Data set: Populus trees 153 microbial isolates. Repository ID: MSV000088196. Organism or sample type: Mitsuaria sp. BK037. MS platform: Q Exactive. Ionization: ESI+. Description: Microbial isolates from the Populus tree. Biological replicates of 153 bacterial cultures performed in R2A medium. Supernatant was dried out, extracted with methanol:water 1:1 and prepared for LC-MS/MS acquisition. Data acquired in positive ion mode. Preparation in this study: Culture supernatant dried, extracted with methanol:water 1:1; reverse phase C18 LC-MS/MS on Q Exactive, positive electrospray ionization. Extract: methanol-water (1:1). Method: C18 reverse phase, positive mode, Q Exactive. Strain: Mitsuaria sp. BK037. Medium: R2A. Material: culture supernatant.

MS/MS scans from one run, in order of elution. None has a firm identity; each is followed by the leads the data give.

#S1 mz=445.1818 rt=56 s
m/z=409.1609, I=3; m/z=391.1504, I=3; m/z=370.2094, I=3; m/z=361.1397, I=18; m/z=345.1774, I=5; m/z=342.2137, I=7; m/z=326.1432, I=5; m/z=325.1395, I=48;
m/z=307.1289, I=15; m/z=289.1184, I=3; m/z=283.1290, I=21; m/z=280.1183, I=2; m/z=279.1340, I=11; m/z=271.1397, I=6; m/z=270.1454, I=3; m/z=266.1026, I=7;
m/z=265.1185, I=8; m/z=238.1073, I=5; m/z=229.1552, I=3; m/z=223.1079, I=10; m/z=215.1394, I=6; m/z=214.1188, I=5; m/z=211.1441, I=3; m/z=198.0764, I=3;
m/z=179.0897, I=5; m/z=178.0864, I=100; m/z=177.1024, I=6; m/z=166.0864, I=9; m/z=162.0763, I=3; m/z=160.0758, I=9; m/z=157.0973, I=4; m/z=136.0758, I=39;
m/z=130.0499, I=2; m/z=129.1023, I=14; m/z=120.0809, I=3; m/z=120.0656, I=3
Fragments: 325.1395 C15H21N2O6+, 178.0864 C10H12NO2+. Ion C19H29N2O10+, likely [M+H]+ of C19H28N2O10; structure open. (p = 0.85)

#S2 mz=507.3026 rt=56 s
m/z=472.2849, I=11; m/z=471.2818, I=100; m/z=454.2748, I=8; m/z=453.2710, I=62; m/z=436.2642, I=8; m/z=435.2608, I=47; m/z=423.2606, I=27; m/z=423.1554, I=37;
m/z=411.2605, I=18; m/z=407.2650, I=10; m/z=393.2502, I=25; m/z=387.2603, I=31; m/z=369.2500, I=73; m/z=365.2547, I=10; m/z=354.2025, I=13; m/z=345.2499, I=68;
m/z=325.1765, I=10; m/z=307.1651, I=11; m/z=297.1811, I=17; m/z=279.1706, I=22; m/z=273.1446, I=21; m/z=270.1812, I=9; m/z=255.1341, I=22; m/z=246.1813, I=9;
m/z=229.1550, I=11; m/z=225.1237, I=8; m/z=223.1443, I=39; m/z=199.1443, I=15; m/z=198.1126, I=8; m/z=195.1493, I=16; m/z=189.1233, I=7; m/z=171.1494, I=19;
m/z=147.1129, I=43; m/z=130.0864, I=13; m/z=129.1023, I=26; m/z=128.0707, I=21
Assigned ions: 471.2818 C22H39N4O7+, 453.2710 C22H37N4O6+, 345.2499 C16H33N4O4+. Tentative composition C22H43N4O9+. (p = 0.64)

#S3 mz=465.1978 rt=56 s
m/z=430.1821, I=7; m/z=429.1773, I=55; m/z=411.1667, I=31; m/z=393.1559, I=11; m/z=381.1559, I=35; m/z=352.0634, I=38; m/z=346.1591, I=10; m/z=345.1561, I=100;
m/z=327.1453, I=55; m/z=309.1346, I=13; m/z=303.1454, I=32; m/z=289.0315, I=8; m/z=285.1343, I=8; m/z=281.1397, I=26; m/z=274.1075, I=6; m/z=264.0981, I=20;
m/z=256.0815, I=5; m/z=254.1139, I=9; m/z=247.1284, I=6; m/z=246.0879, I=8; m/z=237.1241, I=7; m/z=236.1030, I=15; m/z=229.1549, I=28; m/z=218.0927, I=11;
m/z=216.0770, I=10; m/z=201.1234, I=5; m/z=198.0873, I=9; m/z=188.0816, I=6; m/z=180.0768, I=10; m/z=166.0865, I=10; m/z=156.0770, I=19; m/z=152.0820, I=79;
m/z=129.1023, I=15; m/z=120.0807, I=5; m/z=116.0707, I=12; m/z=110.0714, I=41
Peaks explained: 429.1773 C21H25N4O6+, 152.0820 C7H10N3O+. Tentative composition C21H29N4O8+. (p = 0.56)
